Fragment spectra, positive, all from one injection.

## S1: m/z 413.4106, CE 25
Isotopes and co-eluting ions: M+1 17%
98.0606:14[C5H8NO+] 101.0412:13 144.1022:100[C7H14NO2+] 157.0668:44 212.0963:13 348.3242:14 413.4102:95[precursor]
Call: Best ion formula, uncertain: C25H53N2O2+. This scan alone may not settle the call. Estimated probability 0.85. It comes off at 2.8 min.

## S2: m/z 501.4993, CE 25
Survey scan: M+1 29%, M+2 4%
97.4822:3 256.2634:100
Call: Best ion formula, uncertain: C30H65N2O3+. This scan alone may not settle the call. It comes off at 2.9 min.

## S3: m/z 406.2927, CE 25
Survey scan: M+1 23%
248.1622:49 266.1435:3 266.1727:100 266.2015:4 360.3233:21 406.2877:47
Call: No confident formula. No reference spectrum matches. It comes off at 2.9 min.

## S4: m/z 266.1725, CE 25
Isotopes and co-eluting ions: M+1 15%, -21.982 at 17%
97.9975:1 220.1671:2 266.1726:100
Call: Composition C13H25NNaO3+; not identified further. Another ion of the same compound would help confirm this. It comes off at 2.9 min.

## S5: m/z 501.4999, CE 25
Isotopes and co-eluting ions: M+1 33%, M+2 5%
175.1508:8 228.2323:15[C14H30NO+] 256.2637:100[C16H34NO+] 284.2968:20[C18H38NO+] 368.6805:9
Call: Best ion formula, uncertain: C30H65N2O3+. This scan alone may not settle the call. Estimated probability 0.70. It comes off at 3.1 min.

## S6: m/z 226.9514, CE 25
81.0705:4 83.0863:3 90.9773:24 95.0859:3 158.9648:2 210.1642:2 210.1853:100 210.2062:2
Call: Probably not a sample metabolite as such: salt cluster ion, C3HO4F3Na3+. This scan alone may not settle the call. Estimated probability 0.95. The spectrum may be mixed. It comes off at 3.0 min.

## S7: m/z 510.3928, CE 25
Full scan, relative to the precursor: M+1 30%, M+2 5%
86.0970:5[C5H12N+] 104.1075:100[C5H14NO+] 167.9797:10 184.0736:13[C5H15NO4P+] 449.2399:17 510.3908:27[precursor]
Call: A weak lead: LPC O-18:0, C26H56NO6P, [M+H]+. Estimated probability 0.68. It comes off at 3.1 min.

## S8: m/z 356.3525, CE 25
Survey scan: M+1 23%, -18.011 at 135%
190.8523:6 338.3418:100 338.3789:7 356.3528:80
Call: Composition C22H46NO2+; not identified further. It comes off at 3.0 min.

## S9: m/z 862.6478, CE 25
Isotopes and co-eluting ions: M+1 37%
89.0603:100[C4H9O2+] 117.0914:15[C6H13O2+] 133.0863:58[C6H13O3+] 177.1128:29[C8H17O4+] 330.9456:17
Call: C43H92NO15+; most likely C43H88O15 as [M+NH4]+. No structure assigned. Class: Organooxygen compounds. This scan alone may not settle the call. Estimated probability 0.86. It comes off at 2.8 min.
Candidates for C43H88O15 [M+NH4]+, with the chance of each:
CCCCCCCCCCCCCCCOCCOCCOCCOCCOCCOCCOCCOCCOCCOCCOCCOCCOCCOCCO, p=15%
CCCCCCCCCCCCCOCC(C)OCC(C)OCCOCCOCCOCCOCCOCCOCCOCCOCCOCCOCCOCCO (in silico), p=4%
none of these, p=81%

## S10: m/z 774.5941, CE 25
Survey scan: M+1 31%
85.1017:11[C6H13+] 89.0604:100[C4H9O2+] 105.9397:9 117.0906:12[C6H13O2+] 133.0862:65[C6H13O3+] 151.8356:9 177.1127:19[C8H17O4+] 184.0739:10 222.9382:10 452.8442:9 547.6715:8 580.5549:22 580.6474:16 774.5934:10[precursor]
Call: C39H84NO13+; most likely C39H80O13 as [M+NH4]+. No structure assigned. Class: Organooxygen compounds. This scan alone may not settle the call. Estimated probability 0.92. It comes off at 2.8 min.
Candidates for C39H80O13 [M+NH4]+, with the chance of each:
CCCCCCCCCCCCCCCOCCOCCOCCOCCOCCOCCOCCOCCOCCOCCOCCOCCO, p=44%
none of these, p=56%

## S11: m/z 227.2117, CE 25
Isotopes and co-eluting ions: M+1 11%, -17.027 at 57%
81.0706:4 83.0861:2 90.9773:6 95.0861:3 97.1016:3 107.0858:2 109.1015:2 163.1482:2 210.1853:100[C13H24NO+] 227.2118:8[precursor]
Call: A weak lead: FA 10:1 amide of 1,3-diaminopropane, C13H26N2O, [M+H]+. Estimated probability 0.50. It comes off at 2.9 min.

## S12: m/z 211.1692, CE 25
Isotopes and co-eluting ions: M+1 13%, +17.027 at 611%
81.0706:42[C6H9+] 83.0862:40[C6H11+] 91.0550:10[C7H7+] 93.0705:19[C7H9+] 95.0861:91[C7H11+] 97.0654:21[C6H9O+] 97.1017:30[C7H13+] 105.0705:12[C8H9+] 107.0859:13[C8H11+] 109.1016:62[C8H13+] 111.0810:13[C7H11O+] 119.0859:32 123.0806:10[C8H11O+] 133.1013:37[C10H13+] 135.1169:13[C10H15+] 137.0962:13[C9H13O+] 147.1168:17[C11H15+] 149.1327:17[C11H17+] 151.1481:19[C11H19+] 175.1482:100[C13H19+] 193.1590:34[C13H21O+] 211.1693:25[precursor]
Call: Probably FA 13:1;O, C13H24O3, as [M+H-H2O]+. Estimated probability 0.72. It comes off at 2.9 min.

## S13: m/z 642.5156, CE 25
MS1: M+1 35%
79.9824:9 85.1016:18[C6H13+] 89.0604:100[C4H9O2+] 92.0206:10 109.0589:9 133.0861:84[C6H13O3+] 177.1124:20[C8H17O4+] 210.9314:10 457.8934:10 562.5369:13
Call: C33H72NO10+; most likely C33H68O10 as [M+NH4]+. No structure assigned. Estimated probability 0.83. It comes off at 3.0 min.
Candidates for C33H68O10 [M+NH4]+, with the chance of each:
CCCCCCCCCCCCCCCOCCOCCOCCOCCOCCOCCOCCOCCOCCO, p=46%
CCCCCCCCCCCCCC(C)OCCOCCOCCOCCOCCOCCOCCOCCOCCO (in silico), p=3%
none of these, p=51%

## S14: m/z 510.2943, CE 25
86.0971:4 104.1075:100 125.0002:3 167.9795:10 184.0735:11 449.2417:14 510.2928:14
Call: Small ions: 104.1075 C5H14NO+. Tentative formulas, best first: C27H41N3NaO5+, score 0.11. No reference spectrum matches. The spectrum may be mixed. It comes off at 3.1 min.

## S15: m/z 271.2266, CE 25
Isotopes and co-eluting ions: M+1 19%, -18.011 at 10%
81.0706:43[C6H9+] 83.0861:57[C6H11+] 85.0659:29[C5H9O+] 95.0861:100[C7H11+] 97.0661:25[C6H9O+] 97.1018:41[C7H13+] 109.1017:72[C8H13+] 114.0919:33 119.0853:30[C9H11+] 133.1016:32[C10H13+] 137.9541:20 175.1483:100[C13H19+] 176.1512:26 193.1592:44[C13H21O+] 211.1692:35[C13H23O2+] 229.1994:31
Call: C16H31O3+; most likely C16H30O3 as [M+H]+. No structure assigned. Estimated probability 0.83. It comes off at 2.9 min.

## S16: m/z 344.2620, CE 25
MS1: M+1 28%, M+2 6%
81.0708:27[C6H9+] 95.0866:12[C7H11+] 240.2693:38[C16H34N+] 275.9774:17 298.2532:19 344.2625:100[precursor]
Call: C19H38NO2S+; most likely C19H37NO2S as [M+H]+. No structure assigned. Class: Carboxylic acids and derivatives. This scan alone may not settle the call. Estimated probability 0.79. It comes off at 3.0 min.
Candidates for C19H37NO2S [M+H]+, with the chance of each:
CCCCCCCCCCCCCCCC1NC(C(=O)O)CS1 (in silico), p=7%
CCCCCCCCC=CCCCCCCNC(CS)C(=O)O (in silico), p=6%
none of these, p=87%

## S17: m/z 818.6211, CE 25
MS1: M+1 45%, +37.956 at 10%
85.1016:11[C6H13+] 87.0445:21[C4H7O2+] 89.0603:100[C4H9O2+] 117.0914:18[C6H13O2+] 127.9334:10 133.0860:69[C6H13O3+] 171.8179:9 177.1118:24 241.0390:10 529.6093:10 580.4313:27 766.3212:10
Call: C41H88NO14+; most likely C41H84O14 as [M+NH4]+. No structure assigned. Estimated probability 0.81. It comes off at 2.7 min.
Candidates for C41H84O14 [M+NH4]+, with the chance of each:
CCCCCCCCCCCCCCCOCCOCCOCCOCCOCCOCCOCCOCCOCCOCCOCCOCCOCCO, p=50%
none of these, p=50%

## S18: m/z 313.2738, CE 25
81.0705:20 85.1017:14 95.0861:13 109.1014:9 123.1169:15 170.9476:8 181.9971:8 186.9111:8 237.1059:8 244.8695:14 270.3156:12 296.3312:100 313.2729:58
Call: Small ions: 123.1169 C9H15+, 109.1014 C8H13+, 95.0861 C7H11+, 85.1017 C6H13+, 81.0705 C6H9+. No confident formula. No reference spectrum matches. The spectrum may be mixed. It comes off at 2.8 min.

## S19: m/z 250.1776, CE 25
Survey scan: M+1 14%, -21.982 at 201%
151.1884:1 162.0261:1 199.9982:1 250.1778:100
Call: Composition C13H25NNaO2+; not identified further. Another ion of the same compound would help confirm this. It comes off at 3.0 min.

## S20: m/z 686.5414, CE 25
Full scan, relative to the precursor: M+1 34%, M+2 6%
75.9373:11 85.1019:23[C6H13+] 89.0098:11 89.0604:100[C4H9O2+] 117.0912:12[C6H13O2+] 133.0860:89[C6H13O3+] 144.1907:11 177.1126:26[C8H17O4+] 318.1953:12 679.8538:13
Call: Tentatively CCCCCCCCCCCCCCCOCCOCCOCCOCCOCCOCCOCCOCCOCCOCCO or a related isomer (C35H72O11, [M+NH4]+). Class: Organooxygen compounds. Estimated probability 0.60. It comes off at 2.9 min.
Candidates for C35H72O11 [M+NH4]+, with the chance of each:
CCCCCCCCCCCCCCCOCCOCCOCCOCCOCCOCCOCCOCCOCCOCCO, p=60%
none of these, p=40%

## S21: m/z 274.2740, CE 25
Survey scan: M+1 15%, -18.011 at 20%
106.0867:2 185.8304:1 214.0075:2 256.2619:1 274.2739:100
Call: Composition C16H36NO2+; not identified further. It comes off at 2.8 min.

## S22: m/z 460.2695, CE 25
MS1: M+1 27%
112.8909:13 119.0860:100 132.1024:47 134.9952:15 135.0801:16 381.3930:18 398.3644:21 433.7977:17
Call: Tentative formulas, best first: C26H38NO6+, score 0.53. Assuming C26H38NO6+: fragments: 135.0801 C9H11O+, 132.1024 C6H14NO2+, 119.0860 C9H11+. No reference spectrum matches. It comes off at 3.0 min.

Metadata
MS platform: Thermo Q Exactive Orbitrap
Run type: pooled QC
Method: positive ion mode
Sample metadata: chromatography: Reversed phase; ACQUITY UPLC CSH C18 (150 x 2.1mm,1.7um); sample source: Renal cancer cells (RCC4) Factor Value[Ion
Dataset: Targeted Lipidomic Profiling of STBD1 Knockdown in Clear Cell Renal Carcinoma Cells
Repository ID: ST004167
